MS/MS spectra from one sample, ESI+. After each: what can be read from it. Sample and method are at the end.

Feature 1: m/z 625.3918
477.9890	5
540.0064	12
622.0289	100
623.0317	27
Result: Ion formula probably C34H57O10+. This spectrum alone may not be enough to confirm it. Some main peaks are unassigned, so the spectrum may be mixed. It comes off at 7.3 min.

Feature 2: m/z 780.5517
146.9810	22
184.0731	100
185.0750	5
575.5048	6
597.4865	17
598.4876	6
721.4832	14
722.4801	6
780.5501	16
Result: Ion formula probably C42H80NNaO8P+. Class: Glycerophospholipids. It comes off at 7.4 min.
Assigned peaks: 146.9810 = C2H5NaO4P+; 575.5048 = C37H67O4+; 780.5501 = C42H80NNaO8P+ (precursor)

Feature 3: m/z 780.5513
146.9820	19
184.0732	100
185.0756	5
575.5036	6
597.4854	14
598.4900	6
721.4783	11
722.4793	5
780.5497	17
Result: Ion formula probably C42H80NNaO8P+. It comes off at 7.8 min.
Assigned peaks: 146.9820 = C2H5NaO4P+; 721.4783 = C39H71NaO8P+ loss of C3H9N; 780.5497 = C42H80NNaO8P+ (precursor)

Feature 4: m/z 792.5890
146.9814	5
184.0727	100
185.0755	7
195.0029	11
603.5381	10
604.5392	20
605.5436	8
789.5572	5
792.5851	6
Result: Ion C46H83NO7P+, likely [M+H]+ of C46H82NO7P; structure open. Class: Glycerophospholipids. It comes off at 7.9 min.

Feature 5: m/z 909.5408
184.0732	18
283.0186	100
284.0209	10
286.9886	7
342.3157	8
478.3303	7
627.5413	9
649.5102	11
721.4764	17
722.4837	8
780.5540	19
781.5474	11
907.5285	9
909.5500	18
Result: Tentatively the lipid PI 38:4 (C47H83O13P, [M+Na]+). It comes off at 8.0 min.
Assigned peaks: 283.0186 = C6H13NaO9P+; 909.5500 = C47H83NaO13P+ (precursor)

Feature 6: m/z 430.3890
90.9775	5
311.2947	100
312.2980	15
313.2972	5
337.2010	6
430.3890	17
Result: [M]+ of C25H52NO4; a weak lead is bis(2-hydroxyethyl)-methyl-(2-octadecanoyloxyethyl)azanium, CCCCCCCCCCCCCCCCCC(=O)OCC[N+](C)(CCO)CCO or something close to it. It comes off at 8.2 min.
Candidates, with the chance of each: bis(2-hydroxyethyl)-methyl-(2-octadecanoyloxyethyl)azanium, CCCCCCCCCCCCCCCCCC(=O)OCC[N+](C)(CCO)CCO as [M]+: 62%; 2-(2-prop-2-enoxyethoxy)ethyl octadecanoate, C=CCOCCOCCOC(=O)CCCCCCCCCCCCCCCCC as [M+NH4]+: 4%; 2-[2-[2-(methylamino)ethoxy]ethoxy]ethyl octadecanoate, CCCCCCCCCCCCCCCCCC(=O)OCCOCCOCCNC as [M+H]+: 3%; other: 31%
Assigned peaks: 311.2947 = C20H39O2+; 430.3890 = C25H52NO4+ (precursor)

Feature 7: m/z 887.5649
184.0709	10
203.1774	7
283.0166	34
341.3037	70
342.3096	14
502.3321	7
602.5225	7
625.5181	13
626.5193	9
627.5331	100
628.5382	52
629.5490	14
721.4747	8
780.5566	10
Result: Tentatively the lipid PI 38:4 (C47H83O13P, [M+H]+). Another ion of the same compound would help confirm this. It comes off at 8.3 min.
Assigned peaks: 283.0166 = C15H8O4P+; 341.3037 = C21H41O3+; 627.5331 = C41H71O4+; 629.5490 = C41H73O4+

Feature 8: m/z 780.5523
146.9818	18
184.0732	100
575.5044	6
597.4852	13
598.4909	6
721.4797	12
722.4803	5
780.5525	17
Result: Ion formula probably C42H80NNaO8P+. Class: Glycerophospholipids. It comes off at 8.3 min.
Assigned peaks: 146.9818 = C2H5NaO4P+; 575.5044 = C37H67O4+; 721.4797 = C39H71NaO8P+ loss of C3H9N; 780.5525 = C42H80NNaO8P+ (precursor)

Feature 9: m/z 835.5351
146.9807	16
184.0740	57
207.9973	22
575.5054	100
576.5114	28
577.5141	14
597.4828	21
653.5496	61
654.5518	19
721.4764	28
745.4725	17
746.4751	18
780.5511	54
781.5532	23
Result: Formula: undetermined. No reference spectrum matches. It comes off at 8.4 min.

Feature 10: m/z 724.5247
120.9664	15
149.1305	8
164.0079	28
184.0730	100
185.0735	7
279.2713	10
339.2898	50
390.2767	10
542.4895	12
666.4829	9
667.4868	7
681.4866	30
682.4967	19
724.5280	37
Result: Ion formula probably C39H76NNaO7P+. It comes off at 8.8 min.
Assigned peaks: 164.0079 = C2H8NNaO4P+; 339.2898 = C21H39O3+; 542.4895 = C34H65NNaO2+; 666.4829 = C36H70NNaO6P+ loss of C3H6O; 724.5280 = C39H76NNaO7P+ (precursor)

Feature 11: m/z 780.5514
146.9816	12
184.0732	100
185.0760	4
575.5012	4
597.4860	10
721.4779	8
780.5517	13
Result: Ion formula probably C42H80NNaO8P+. It comes off at 8.9 min.
Assigned peaks: 146.9816 = C2H5NaO4P+; 721.4779 = C39H71NaO8P+ loss of C3H9N; 780.5517 = C42H80NNaO8P+ (precursor)

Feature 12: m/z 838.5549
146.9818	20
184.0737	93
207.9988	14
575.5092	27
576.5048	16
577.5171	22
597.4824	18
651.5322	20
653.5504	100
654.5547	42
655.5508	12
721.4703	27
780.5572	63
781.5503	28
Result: Ion formula probably C44H82NNaO10P+. Another ion of the same compound would help confirm this. It comes off at 9.0 min.
Assigned peaks: 146.9818 = C2H5NaO4P+; 207.9988 = C3H8NNaO6P+

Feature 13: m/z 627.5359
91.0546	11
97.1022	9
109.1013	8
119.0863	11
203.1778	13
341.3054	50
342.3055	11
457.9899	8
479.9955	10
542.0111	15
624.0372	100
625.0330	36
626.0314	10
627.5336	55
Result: Formula: undetermined. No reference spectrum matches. It comes off at 9.2 min.

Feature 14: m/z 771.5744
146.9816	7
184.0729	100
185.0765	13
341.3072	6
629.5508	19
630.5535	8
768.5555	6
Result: Ion formula C43H81NO8P+; adduct and structure open. The selected precursor is its M+1 isotope peak. It comes off at 9.2 min.

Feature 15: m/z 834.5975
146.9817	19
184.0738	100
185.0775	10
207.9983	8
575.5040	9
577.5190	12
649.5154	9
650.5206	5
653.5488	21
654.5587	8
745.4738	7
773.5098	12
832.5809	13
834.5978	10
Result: Tentatively the lipid PC 40:6 (C48H84NO8P, [M+H]+). It comes off at 9.3 min.
Assigned peaks: 575.5040 = C37H67O4+; 577.5190 = C37H69O4+; 649.5154 = C36H74O7P+; 834.5978 = C48H85NO8P+ (precursor)

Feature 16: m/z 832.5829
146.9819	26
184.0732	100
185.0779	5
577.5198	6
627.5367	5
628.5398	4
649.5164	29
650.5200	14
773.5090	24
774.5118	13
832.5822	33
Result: Ion formula probably C46H84NNaO8P+. Class: Glycerophospholipids. It comes off at 9.6 min.
Assigned peaks: 146.9819 = C2H5NaO4P+; 577.5198 = C37H69O4+; 627.5367 = C41H71O4+; 628.5398 = C35H76NNaO4P+; 773.5090 = C43H75NaO8P+ loss of C3H9N; 832.5822 = C46H84NNaO8P+ (precursor)

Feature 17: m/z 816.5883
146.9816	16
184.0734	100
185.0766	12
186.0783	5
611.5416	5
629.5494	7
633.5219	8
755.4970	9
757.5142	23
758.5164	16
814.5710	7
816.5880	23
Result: Ion formula probably C46H84NNaO7P+. Class: Glycerophospholipids. It comes off at 9.6 min.
Assigned peaks: 146.9816 = C2H5NaO4P+; 611.5416 = C41H71O3+; 757.5142 = C43H75NaO7P+ loss of C3H9N; 816.5880 = C46H84NNaO7P+ (precursor)

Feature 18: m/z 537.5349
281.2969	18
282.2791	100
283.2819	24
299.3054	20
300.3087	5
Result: [M+H]+ of C34H68N2O2; a weak lead is N-[2-(hexadecanoylamino)ethyl]hexadecanamide, CCCCCCCCCCCCCCCC(=O)NCCNC(=O)CCCCCCCCCCCCCCC or something close to it. Class: Fatty Acyls. It comes off at 9.7 min.
Candidates for C34H68N2O2 [M+H]+, with the chance of each: N-[2-(hexadecanoylamino)ethyl]hexadecanamide, CCCCCCCCCCCCCCCC(=O)NCCNC(=O)CCCCCCCCCCCCCCC: 68%; other: 32%
Assigned peaks: 282.2791 = C18H36NO+; 299.3054 = C18H39N2O+

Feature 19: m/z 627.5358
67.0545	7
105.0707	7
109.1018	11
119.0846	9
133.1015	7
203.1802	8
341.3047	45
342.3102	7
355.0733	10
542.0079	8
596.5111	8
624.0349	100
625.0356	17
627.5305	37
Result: Ion formula probably C41H71O4+. Some main peaks are unassigned, so the spectrum may be mixed. It comes off at 9.7 min.

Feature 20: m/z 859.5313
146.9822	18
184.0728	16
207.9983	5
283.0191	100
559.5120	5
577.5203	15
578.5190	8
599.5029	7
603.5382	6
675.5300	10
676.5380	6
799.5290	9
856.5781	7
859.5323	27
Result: Probably PI 34:1, C43H81O13P, as [M+Na]+. It comes off at 9.8 min.
Assigned peaks: 146.9822 = C2H5NaO4P+; 283.0191 = C6H13NaO9P+; 577.5203 = C37H69O4+; 859.5323 = C43H81NaO13P+ (precursor)

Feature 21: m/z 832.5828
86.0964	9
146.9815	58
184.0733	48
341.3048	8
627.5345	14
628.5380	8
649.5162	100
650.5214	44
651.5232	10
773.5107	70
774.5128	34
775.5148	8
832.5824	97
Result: Ion formula probably C46H84NNaO8P+. Class: Glycerophospholipids. It comes off at 9.9 min.
Assigned peaks: 86.0964 = C5H12N+; 146.9815 = C2H5NaO4P+; 341.3048 = C21H41O3+; 628.5380 = C35H76NNaO4P+; 773.5107 = C43H75NaO8P+ loss of C3H9N

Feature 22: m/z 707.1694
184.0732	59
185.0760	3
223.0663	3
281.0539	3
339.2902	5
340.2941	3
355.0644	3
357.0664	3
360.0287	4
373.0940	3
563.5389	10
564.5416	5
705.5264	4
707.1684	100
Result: Likely siloxane background ion. A better scan would help confirm this. It comes off at 10.2 min.

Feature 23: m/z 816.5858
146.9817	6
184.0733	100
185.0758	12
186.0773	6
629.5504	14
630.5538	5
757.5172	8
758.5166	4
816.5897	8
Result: Ion formula probably C46H84NNaO7P+. Class: Glycerophospholipids. It comes off at 10.2 min.
Assigned peaks: 146.9817 = C2H5NaO4P+; 757.5172 = C43H75NaO7P+ loss of C3H9N; 816.5897 = C46H84NNaO7P+ (precursor)

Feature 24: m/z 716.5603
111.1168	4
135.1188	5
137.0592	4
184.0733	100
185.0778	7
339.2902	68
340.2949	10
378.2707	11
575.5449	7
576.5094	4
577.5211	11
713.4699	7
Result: Ion formula probably C40H79NO7P+. Class: Glycerophospholipids. It comes off at 10.3 min.
Assigned peaks: 111.1168 = C8H15+; 137.0592 = C8H9O2+; 339.2902 = C21H39O3+; 576.5094 = C33H71NO4P+; 577.5211 = C37H69O4+

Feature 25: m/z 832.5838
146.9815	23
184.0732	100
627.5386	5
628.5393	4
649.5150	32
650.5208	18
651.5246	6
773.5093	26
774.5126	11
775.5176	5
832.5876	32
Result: Ion formula probably C46H84NNaO8P+. Class: Glycerophospholipids. It comes off at 10.4 min.
Assigned peaks: 146.9815 = C2H5NaO4P+; 628.5393 = C35H76NNaO4P+; 773.5093 = C43H75NaO8P+ loss of C3H9N; 832.5876 = C46H84NNaO8P+ (precursor)

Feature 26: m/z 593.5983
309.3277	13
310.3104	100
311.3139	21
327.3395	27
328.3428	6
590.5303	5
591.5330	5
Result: Ion formula probably C38H77N2O2+. This spectrum alone may not be enough to confirm it. It comes off at 10.5 min.
Candidates for C38H76N2O2 [M+H]+, with the chance of each: CCCCCCCCCCCCCCCCCC(=O)NCCNC(=O)CCCCCCCCCCCCCCCCC: 41%; other: 59%
Assigned peaks: 309.3277 = C20H41N2+; 310.3104 = C20H40NO+

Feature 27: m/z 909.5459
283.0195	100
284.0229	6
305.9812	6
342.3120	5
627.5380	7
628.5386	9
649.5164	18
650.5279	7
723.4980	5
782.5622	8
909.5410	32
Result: Ion C47H83NaO13P+, likely [M+Na]+ of C47H83O13P; structure open. It comes off at 10.6 min.
Assigned peaks: 283.0195 = C6H13NaO9P+; 909.5410 = C47H83NaO13P+ (precursor)

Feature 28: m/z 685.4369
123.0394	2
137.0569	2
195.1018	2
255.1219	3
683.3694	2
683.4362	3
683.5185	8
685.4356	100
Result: Ion formula probably C42H63NaO4P+. Another ion of the same compound would help confirm this. It comes off at 10.6 min.

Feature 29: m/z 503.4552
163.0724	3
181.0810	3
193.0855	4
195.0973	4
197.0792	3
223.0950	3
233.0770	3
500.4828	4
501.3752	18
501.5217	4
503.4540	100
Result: Ion formula C30H60N2NaO2+; adduct and structure open. Another ion of the same compound would help confirm this. It comes off at 10.7 min.

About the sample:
MS platform: maXis
Run details: blank injection
Sample: extract: ethanol; material: food; method: C18 RP-UPLC, Bruker maXis Impact QTOF
Study: ONR - Human Diet - QTOF
Tags: food
Repository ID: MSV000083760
